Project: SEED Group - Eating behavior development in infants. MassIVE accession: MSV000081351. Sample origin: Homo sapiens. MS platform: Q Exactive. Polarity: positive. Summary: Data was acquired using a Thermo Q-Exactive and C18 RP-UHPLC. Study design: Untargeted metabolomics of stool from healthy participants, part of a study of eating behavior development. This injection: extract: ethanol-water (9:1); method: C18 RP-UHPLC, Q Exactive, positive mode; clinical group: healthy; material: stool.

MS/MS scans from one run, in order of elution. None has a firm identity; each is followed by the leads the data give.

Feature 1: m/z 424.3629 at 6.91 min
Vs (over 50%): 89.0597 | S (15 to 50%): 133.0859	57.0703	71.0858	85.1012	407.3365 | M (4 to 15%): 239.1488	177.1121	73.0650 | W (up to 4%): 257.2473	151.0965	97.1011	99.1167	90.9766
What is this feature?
Tentatively Laureth-5, CCCCCCCCCCCCOCCOCCOCCOCCOCCO or a related isomer (C22H46O6, [M+NH4]+). Confidence 0.69.
Candidates for C22H46O6 [M+NH4]+, with the chance of each: Laureth-5, CCCCCCCCCCCCOCCOCCOCCOCCOCCO 69%; CCCCCC(C)CCCCCOCCOCCOCCOCCOCCO 7%; CCCCCCCCC(C)CCOCCOCCOCCOCCOCCO 6%; CCCCCCC(C)CCCCOCCOCCOCCOCCOCCO 3%; other 15%
Annotated peaks: 57.0703 = C4H9+; 71.0858 = C5H11+; 73.0650 = C4H9O+; 85.1012 = C6H13+; 239.1488 = C10H23O6+; 407.3365 = C22H47O6+

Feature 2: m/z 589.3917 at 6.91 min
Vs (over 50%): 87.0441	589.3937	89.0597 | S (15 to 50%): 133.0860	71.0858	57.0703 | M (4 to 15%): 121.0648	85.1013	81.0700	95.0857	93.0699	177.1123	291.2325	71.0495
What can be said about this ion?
Ranked ion formulas (unconfirmed): C31H57O10+ (93% of fragment height). Low-mass fragments fit 121.0648 C8H9O+, 95.0857 C7H11+, 93.0699 C7H9+, 89.0597 C4H9O2+, 87.0441 C4H7O2+, 85.1013 C6H13+, 81.0700 C6H9+, 71.0858 C5H11+, 71.0495 C4H7O+, 57.0703 C4H9+. Possible markers: 89.0597 (polyethylene glycol unit).

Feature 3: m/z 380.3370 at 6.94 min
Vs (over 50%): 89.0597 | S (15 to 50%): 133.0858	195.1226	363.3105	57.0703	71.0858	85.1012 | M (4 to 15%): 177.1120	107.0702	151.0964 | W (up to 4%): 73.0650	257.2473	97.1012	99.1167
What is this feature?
[M+NH4]+ of C20H42O5; probably 3,6,9,12-Tetraoxatetracosan-1-ol, CCCCCCCCCCCCOCCOCCOCCOCCO or a near isomer. Class: Organooxygen compounds. Confidence 0.80.
Candidates for C20H42O5 [M+NH4]+, with the chance of each: 3,6,9,12-Tetraoxatetracosan-1-ol, CCCCCCCCCCCCOCCOCCOCCOCCO 80%; 2-[2-[2-[2-(5-methylundecoxy)ethoxy]ethoxy]ethoxy]ethanol, CCCCCCC(C)CCCCOCCOCCOCCOCCO 5%; other 15%
Annotated peaks: 57.0703 = C4H9+; 71.0858 = C5H11+; 85.1012 = C6H13+; 107.0702 = C4H11O3+; 151.0964 = C6H15O4+; 195.1226 = C8H19O5+; 363.3105 = C20H43O5+

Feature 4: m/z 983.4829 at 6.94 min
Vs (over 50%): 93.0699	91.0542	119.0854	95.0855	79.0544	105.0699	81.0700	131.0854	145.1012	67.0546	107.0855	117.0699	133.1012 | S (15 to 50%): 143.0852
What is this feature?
Low-mass fragments fit 145.1012 C11H13+, 143.0852 C11H11+, 131.0854 C10H11+, 119.0854 C9H11+, 117.0699 C9H9+, 107.0855 C8H11+, 105.0699 C8H9+, 95.0855 C7H11+, 93.0699 C7H9+, 91.0542 C7H7+, 81.0700 C6H9+, 79.0544 C6H7+, 67.0546 C5H7+. Possible markers: 91.0542 (benzyl or tropylium).

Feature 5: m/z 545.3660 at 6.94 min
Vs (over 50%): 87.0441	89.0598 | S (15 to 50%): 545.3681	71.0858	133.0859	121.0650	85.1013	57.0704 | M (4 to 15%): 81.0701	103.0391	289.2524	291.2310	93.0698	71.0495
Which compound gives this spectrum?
Ranked ion formulas (unconfirmed): C29H53O9+ (100% of fragment height). Low-mass fragments fit 121.0650 C8H9O+, 103.0391 C4H7O3+, 93.0698 C7H9+, 89.0598 C4H9O2+, 87.0441 C4H7O2+, 85.1013 C6H13+, 81.0701 C6H9+, 71.0858 C5H11+, 71.0495 C4H7O+, 57.0704 C4H9+. Possible markers: 89.0598 (polyethylene glycol unit).

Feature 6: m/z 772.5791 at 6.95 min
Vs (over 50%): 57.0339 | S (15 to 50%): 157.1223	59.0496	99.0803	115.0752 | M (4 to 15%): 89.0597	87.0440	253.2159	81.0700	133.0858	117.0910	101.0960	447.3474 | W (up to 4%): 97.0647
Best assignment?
Ion C39H82NO13+, likely [M+NH4]+ of C39H78O13; structure open. Confidence 0.81.
Candidates for C39H78O13 [M+NH4]+, with the chance of each: C=CCOCC(C)OCC(C)OCC(C)OCC(C)OCC(C)OCC(C)OCC(C)OCC(C)OCC(C)OCC(C)OCC(C)OCC(C)O (in silico) 13%; C=CCOC(C)COC(C)COC(C)COC(C)COC(C)COC(C)COC(C)COC(C)COC(C)COC(C)COC(C)COC(C)CO (in silico) 6%; other 81%
Annotated peaks: 57.0339 = C3H5O+; 59.0496 = C3H7O+; 81.0700 = C6H9+; 87.0440 = C4H7O2+; 89.0597 = C4H9O2+; 99.0803 = C6H11O+; 101.0960 = C6H13O+; 115.0752 = C6H11O2+; 117.0910 = C6H13O2+; 157.1223 = C9H17O2+; 253.2159 = C16H29O2+

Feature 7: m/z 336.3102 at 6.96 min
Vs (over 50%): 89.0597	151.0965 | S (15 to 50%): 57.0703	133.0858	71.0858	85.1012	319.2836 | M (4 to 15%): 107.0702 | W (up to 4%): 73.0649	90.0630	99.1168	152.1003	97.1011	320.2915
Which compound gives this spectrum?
[M+NH4]+ of C18H38O4; probably Triethylene Glycol Monododecyl Ether, CCCCCCCCCCCCOCCOCCOCCO or a near isomer. Confidence 0.71.
Candidates for C18H38O4 [M+NH4]+, with the chance of each: Triethylene Glycol Monododecyl Ether, CCCCCCCCCCCCOCCOCCOCCO 71%; 2-[2-[2-(10-methylundecoxy)ethoxy]ethoxy]ethanol, CC(C)CCCCCCCCCOCCOCCOCCO 6%; 2-[2-[2-(3-methylundecoxy)ethoxy]ethoxy]ethanol, CCCCCCCCC(C)CCOCCOCCOCCO 5%; 2-[2-[2-(9-methylundecoxy)ethoxy]ethoxy]ethanol, CCC(C)CCCCCCCCOCCOCCOCCO 4%; 2-[2-[2-(5-methylundecoxy)ethoxy]ethoxy]ethanol, CCCCCCC(C)CCCCOCCOCCOCCO 3%; other 11%
Annotated peaks: 57.0703 = C4H9+; 71.0858 = C5H11+; 85.1012 = C6H13+; 107.0702 = C4H11O3+; 151.0965 = C6H15O4+; 319.2836 = C18H39O4+

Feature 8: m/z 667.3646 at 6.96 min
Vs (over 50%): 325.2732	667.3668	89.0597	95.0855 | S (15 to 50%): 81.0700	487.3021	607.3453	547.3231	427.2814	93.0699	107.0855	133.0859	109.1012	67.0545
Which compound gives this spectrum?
Ranked ion formulas (unconfirmed): C30H55N2O14+ (100% of fragment height). Mass differences fit C2H4O2 to 607.3453, C6H12O6 to 487.3021. Low-mass fragments fit 109.1012 C8H13+, 107.0855 C8H11+, 95.0855 C7H11+, 93.0699 C7H9+, 89.0597 C4H9O2+, 81.0700 C6H9+, 67.0545 C5H7+. Possible markers: 89.0597 (polyethylene glycol unit).

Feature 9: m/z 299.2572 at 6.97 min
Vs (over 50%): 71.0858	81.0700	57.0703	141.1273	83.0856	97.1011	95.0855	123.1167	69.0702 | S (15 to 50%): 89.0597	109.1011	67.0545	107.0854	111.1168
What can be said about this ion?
Ion C18H35O3+, likely [M+H]+ of C18H34O3; structure open. Class: Fatty Acyls. Confidence 0.82.
Candidates for C18H34O3 [M+H]+, with the chance of each: 9-Oxooctadecanoic acid, CCCCCCCCCC(=O)CCCCCCCC(=O)O 30%; 10-Oxooctadecanoic acid, CCCCCCCCC(=O)CCCCCCCCC(=O)O 5%; FA 18:1+1O, CCCCCCCCC1OC1CCCCCCCC(=O)O 4%; other 61%
Annotated peaks: 57.0703 = C4H9+; 67.0545 = C5H7+; 69.0702 = C5H9+; 71.0858 = C5H11+; 81.0700 = C6H9+; 83.0856 = C6H11+; 95.0855 = C7H11+; 97.1011 = C7H13+; 107.0854 = C8H11+; 109.1011 = C8H13+; 111.1168 = C8H15+; 123.1167 = C9H15+; 141.1273 = C9H17O+

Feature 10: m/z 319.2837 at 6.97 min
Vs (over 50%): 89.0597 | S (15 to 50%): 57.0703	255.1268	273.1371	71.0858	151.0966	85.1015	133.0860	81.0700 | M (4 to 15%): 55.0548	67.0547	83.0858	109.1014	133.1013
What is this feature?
[M+H]+ of C18H38O4; probably Triethylene Glycol Monododecyl Ether, CCCCCCCCCCCCOCCOCCOCCO or a near isomer. Class: Organooxygen compounds. Confidence 0.77.
Candidates for C18H38O4 [M+H]+, with the chance of each: Triethylene Glycol Monododecyl Ether, CCCCCCCCCCCCOCCOCCOCCO 77%; other 23%
Annotated peaks: 55.0548 = C4H7+; 57.0703 = C4H9+; 67.0547 = C5H7+; 71.0858 = C5H11+; 81.0700 = C6H9+; 83.0858 = C6H11+; 85.1015 = C6H13+; 109.1014 = C8H13+; 151.0966 = C6H15O4+

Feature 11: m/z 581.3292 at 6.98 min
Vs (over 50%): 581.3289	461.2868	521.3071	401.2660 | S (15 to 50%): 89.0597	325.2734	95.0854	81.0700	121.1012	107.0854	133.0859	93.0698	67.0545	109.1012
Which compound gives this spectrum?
Ion formula probably C29H50NaO10+. This ion alone may not settle the call. Confidence 0.77.
Annotated peaks: 67.0545 = C5H7+; 81.0700 = C6H9+; 89.0597 = C4H9O2+; 93.0698 = C7H9+; 95.0854 = C7H11+; 107.0854 = C8H11+; 109.1012 = C8H13+; 121.1012 = C9H13+; 325.2734 = C20H37O3+; 401.2660 = C23H38NaO4+; 461.2868 = C25H42NaO6+; 521.3071 = C27H46NaO8+; 581.3289 = C29H50NaO10+ (precursor)

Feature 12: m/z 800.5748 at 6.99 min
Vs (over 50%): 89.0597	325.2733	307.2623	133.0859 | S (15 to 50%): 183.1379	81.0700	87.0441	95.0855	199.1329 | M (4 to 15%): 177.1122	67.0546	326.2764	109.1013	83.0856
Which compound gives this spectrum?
Ion formula probably C40H82NO14+. Confidence 0.58.
Candidates for C40H78O14 [M+NH4]+, with the chance of each: CCCCCCC(O)CC=CCCCCCCCC(=O)OCCOCCOCCOCCOCCOCCOCCOCCOCCOCCOCCO (in silico) 19%; other 81%
Annotated peaks: 67.0546 = C5H7+; 81.0700 = C6H9+; 83.0856 = C6H11+; 87.0441 = C4H7O2+; 89.0597 = C4H9O2+; 95.0855 = C7H11+; 109.1013 = C8H13+; 177.1122 = C8H17O4+; 183.1379 = C11H19O2+; 199.1329 = C11H19O3+; 307.2623 = C20H35O2+; 325.2733 = C20H37O3+

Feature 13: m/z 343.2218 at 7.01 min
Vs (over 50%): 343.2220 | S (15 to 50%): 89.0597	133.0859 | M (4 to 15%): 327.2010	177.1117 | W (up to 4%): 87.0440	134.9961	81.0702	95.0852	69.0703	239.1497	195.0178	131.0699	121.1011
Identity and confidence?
Low-mass fragments fit 89.0597 C4H9O2+, 87.0440 C4H7O2+. Possible markers: 89.0597 (polyethylene glycol unit).

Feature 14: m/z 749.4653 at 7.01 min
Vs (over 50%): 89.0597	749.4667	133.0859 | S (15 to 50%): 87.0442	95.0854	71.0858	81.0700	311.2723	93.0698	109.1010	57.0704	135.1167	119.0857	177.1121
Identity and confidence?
Ion formula probably C36H70NaO14+. This ion alone may not settle the call. Confidence 0.74.
Annotated peaks: 57.0704 = C4H9+; 71.0858 = C5H11+; 81.0700 = C6H9+; 87.0442 = C4H7O2+; 89.0597 = C4H9O2+; 93.0698 = C7H9+; 95.0854 = C7H11+; 109.1010 = C8H13+; 119.0857 = C9H11+; 135.1167 = C10H15+; 177.1121 = C8H17O4+; 311.2723 = C23H35+; 749.4667 = C36H70NaO14+ (precursor)

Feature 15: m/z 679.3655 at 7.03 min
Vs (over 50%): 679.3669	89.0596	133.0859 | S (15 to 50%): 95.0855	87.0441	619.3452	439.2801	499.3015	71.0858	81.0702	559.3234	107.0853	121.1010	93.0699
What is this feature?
Ranked ion formulas (unconfirmed): C31H55N2O14+ (100% of fragment height). Mass differences fit C2H4O2 to 619.3452, C6H12O6 to 499.3015. Low-mass fragments fit 121.1010 C9H13+, 107.0853 C8H11+, 95.0855 C7H11+, 93.0699 C7H9+, 89.0596 C4H9O2+, 87.0441 C4H7O2+, 81.0702 C6H9+, 71.0858 C5H11+. Possible markers: 89.0596 (polyethylene glycol unit).

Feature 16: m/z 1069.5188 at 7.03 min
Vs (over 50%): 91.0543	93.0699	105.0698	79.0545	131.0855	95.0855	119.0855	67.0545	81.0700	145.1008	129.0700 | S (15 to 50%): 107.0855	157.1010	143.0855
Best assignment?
Ion C51H82NaO22+, likely [M+Na]+ of C51H82O22; structure open. This ion alone may not settle the call. Confidence 0.71.
Annotated peaks: 67.0545 = C5H7+; 79.0545 = C6H7+; 81.0700 = C6H9+; 91.0543 = C7H7+; 93.0699 = C7H9+; 95.0855 = C7H11+; 105.0698 = C8H9+; 107.0855 = C8H11+; 119.0855 = C9H11+; 129.0700 = C10H9+; 131.0855 = C10H11+; 143.0855 = C11H11+; 145.1008 = C11H13+; 157.1010 = C12H13+

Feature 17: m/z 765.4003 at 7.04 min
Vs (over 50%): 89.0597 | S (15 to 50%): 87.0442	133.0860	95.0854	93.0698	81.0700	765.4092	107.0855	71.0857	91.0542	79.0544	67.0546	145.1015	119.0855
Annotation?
Low-mass fragments fit 145.1015 C11H13+, 119.0855 C9H11+, 107.0855 C8H11+, 95.0854 C7H11+, 93.0698 C7H9+, 91.0542 C7H7+, 89.0597 C4H9O2+, 87.0442 C4H7O2+, 81.0700 C6H9+, 79.0544 C6H7+, 71.0857 C5H11+, 67.0546 C5H7+. Possible markers: 91.0542 (benzyl or tropylium), 89.0597 (polyethylene glycol unit).

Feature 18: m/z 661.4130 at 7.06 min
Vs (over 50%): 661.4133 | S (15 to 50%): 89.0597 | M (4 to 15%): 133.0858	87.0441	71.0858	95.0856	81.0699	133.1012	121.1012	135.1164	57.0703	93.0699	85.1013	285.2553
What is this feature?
Ion formula probably C32H62NaO12+. This ion alone may not settle the call. Confidence 0.54.
Annotated peaks: 57.0703 = C4H9+; 71.0858 = C5H11+; 81.0699 = C6H9+; 85.1013 = C6H13+; 87.0441 = C4H7O2+; 89.0597 = C4H9O2+; 93.0699 = C7H9+; 95.0856 = C7H11+; 121.1012 = C9H13+; 135.1164 = C10H15+; 661.4133 = C32H62NaO12+ (precursor)

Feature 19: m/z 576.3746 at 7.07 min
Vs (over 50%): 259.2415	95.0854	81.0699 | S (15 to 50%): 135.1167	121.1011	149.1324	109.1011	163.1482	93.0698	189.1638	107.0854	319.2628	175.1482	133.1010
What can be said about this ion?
Ion C29H54NO10+, likely [M+NH4]+ of C29H50O10; structure open. Confidence 0.77.
Annotated peaks: 81.0699 = C6H9+; 93.0698 = C7H9+; 95.0854 = C7H11+; 107.0854 = C8H11+; 109.1011 = C8H13+; 121.1011 = C9H13+; 135.1167 = C10H15+; 149.1324 = C11H17+; 163.1482 = C12H19+; 175.1482 = C13H19+; 189.1638 = C14H21+; 259.2415 = C19H31+; 319.2628 = C21H35O2+

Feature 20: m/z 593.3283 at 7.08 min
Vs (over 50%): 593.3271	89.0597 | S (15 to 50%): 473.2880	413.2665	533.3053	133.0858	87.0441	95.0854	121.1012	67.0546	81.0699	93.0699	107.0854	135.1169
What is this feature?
Mass differences fit C6H12O6 to 413.2665. Low-mass fragments fit 135.1169 C10H15+, 121.1012 C9H13+, 107.0854 C8H11+, 95.0854 C7H11+, 93.0699 C7H9+, 89.0597 C4H9O2+, 87.0441 C4H7O2+, 81.0699 C6H9+, 67.0546 C5H7+. Possible markers: 89.0597 (polyethylene glycol unit).

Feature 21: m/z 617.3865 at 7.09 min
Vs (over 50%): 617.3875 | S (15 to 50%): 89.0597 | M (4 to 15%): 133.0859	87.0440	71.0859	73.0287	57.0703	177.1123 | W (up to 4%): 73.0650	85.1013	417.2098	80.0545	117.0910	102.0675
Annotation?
Ion C30H58NaO11+, likely [M+Na]+ of C30H58O11; structure open. Confidence 0.80.
Candidates for C30H58O11 [M+Na]+, with the chance of each: CCCCCCCCCCCC(=O)OCCOCCOCCOCCOCCOCCOCCOCCOC(C)=O 26%; other 74%
Annotated peaks: 57.0703 = C4H9+; 71.0859 = C5H11+; 73.0287 = C3H5O2+; 73.0650 = C4H9O+; 85.1013 = C6H13+; 87.0440 = C4H7O2+; 89.0597 = C4H9O2+; 117.0910 = C6H13O2+; 177.1123 = C8H17O4+; 417.2098 = C18H34NaO9+; 617.3875 = C30H58NaO11+ (precursor)

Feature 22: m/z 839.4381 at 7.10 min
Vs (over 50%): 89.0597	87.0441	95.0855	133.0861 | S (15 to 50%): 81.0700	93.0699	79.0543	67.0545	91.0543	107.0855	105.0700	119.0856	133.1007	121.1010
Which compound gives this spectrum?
Low-mass fragments fit 121.1010 C9H13+, 119.0856 C9H11+, 107.0855 C8H11+, 105.0700 C8H9+, 95.0855 C7H11+, 93.0699 C7H9+, 91.0543 C7H7+, 89.0597 C4H9O2+, 87.0441 C4H7O2+, 81.0700 C6H9+, 79.0543 C6H7+, 67.0545 C5H7+. Possible markers: 91.0543 (benzyl or tropylium), 89.0597 (polyethylene glycol unit).

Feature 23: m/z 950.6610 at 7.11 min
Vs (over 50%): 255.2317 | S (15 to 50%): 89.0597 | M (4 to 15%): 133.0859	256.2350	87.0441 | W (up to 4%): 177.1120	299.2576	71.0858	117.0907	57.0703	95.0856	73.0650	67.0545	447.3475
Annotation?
[M+NH4]+ of C46H92O18; probably CCCCCCCCCCCCCC(=O)OCCOCCOCCOCCOCCOCCOCCOCCOCCOCCOCCOCCOCCOCCOCCOCCO or a near isomer. Confidence 0.75.
Candidates for C46H92O18 [M+NH4]+, with the chance of each: CCCCCCCCCCCCCC(=O)OCCOCCOCCOCCOCCOCCOCCOCCOCCOCCOCCOCCOCCOCCOCCOCCO 75%; other 25%
Annotated peaks: 87.0441 = C4H7O2+; 89.0597 = C4H9O2+; 255.2317 = C16H31O2+

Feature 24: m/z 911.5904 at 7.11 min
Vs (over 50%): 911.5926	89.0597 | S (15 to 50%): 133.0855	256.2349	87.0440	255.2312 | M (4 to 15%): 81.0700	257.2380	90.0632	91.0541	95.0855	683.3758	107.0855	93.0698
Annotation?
[M+Na]+ of C44H88O17; probably CCCCCCCCCCCCCC(=O)OCCOCCOCCOCCOCCOCCOCCOCCOCCOCCOCCOCCOCCOCCOCCO or a near isomer. This ion alone may not settle the call. Confidence 0.73.
Annotated peaks: 81.0700 = C6H9+; 87.0440 = C4H7O2+; 89.0597 = C4H9O2+; 91.0541 = C7H7+; 93.0698 = C7H9+; 95.0855 = C7H11+; 107.0855 = C8H11+; 255.2312 = C16H31O2+; 911.5926 = C44H88NaO17+ (precursor)

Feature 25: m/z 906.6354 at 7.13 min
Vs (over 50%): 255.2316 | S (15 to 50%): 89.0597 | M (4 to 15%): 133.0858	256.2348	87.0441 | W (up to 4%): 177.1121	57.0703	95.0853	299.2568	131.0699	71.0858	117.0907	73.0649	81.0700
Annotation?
[M+NH4]+ of C44H88O17; probably CCCCCCCCCCCCCC(=O)OCCOCCOCCOCCOCCOCCOCCOCCOCCOCCOCCOCCOCCOCCOCCO or a near isomer. Confidence 0.77.
Candidates for C44H88O17 [M+NH4]+, with the chance of each: CCCCCCCCCCCCCC(=O)OCCOCCOCCOCCOCCOCCOCCOCCOCCOCCOCCOCCOCCOCCOCCO 77%; other 23%
Annotated peaks: 87.0441 = C4H7O2+; 89.0597 = C4H9O2+; 255.2316 = C16H31O2+

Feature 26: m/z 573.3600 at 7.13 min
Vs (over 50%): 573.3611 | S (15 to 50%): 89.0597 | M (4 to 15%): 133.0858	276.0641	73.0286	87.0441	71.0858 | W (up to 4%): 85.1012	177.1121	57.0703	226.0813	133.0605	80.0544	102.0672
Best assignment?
Ion C28H54NaO10+, likely [M+Na]+ of C28H54O10; structure open. Confidence 0.80.
Annotated peaks: 57.0703 = C4H9+; 71.0858 = C5H11+; 73.0286 = C3H5O2+; 85.1012 = C6H13+; 87.0441 = C4H7O2+; 89.0597 = C4H9O2+; 177.1121 = C8H17O4+; 573.3611 = C28H54NaO10+ (precursor)

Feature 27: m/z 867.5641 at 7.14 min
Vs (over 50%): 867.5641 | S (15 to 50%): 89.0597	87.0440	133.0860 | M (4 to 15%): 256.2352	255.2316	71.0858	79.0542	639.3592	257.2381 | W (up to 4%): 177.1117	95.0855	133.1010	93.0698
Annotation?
Tentatively CCCCCCCCCCCCCC(=O)OCCOCCOCCOCCOCCOCCOCCOCCOCCOCCOCCOCCOCCOCCO or a related isomer (C42H84O16, [M+Na]+). This ion alone may not settle the call. Confidence 0.56.
Annotated peaks: 71.0858 = C5H11+; 79.0542 = C6H7+; 87.0440 = C4H7O2+; 89.0597 = C4H9O2+; 93.0698 = C7H9+; 95.0855 = C7H11+; 177.1117 = C8H17O4+; 255.2316 = C16H31O2+; 867.5641 = C42H84NaO16+ (precursor)

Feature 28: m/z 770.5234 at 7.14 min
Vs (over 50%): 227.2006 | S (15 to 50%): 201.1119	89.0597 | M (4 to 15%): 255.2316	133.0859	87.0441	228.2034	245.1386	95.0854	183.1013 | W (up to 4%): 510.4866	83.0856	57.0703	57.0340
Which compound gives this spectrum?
Low-mass fragments fit 89.0597 C4H9O2+, 87.0441 C4H7O2+. Possible markers: 89.0597 (polyethylene glycol unit).

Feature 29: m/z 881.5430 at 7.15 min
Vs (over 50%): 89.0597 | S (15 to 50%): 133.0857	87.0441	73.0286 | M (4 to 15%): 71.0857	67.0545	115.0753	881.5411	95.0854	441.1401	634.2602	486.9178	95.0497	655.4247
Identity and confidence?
Low-mass fragments fit 115.0753 C6H11O2+, 95.0854 C7H11+, 95.0497 C6H7O+, 89.0597 C4H9O2+, 87.0441 C4H7O2+, 73.0286 C3H5O2+, 71.0857 C5H11+, 67.0545 C5H7+. Possible markers: 89.0597 (polyethylene glycol unit).
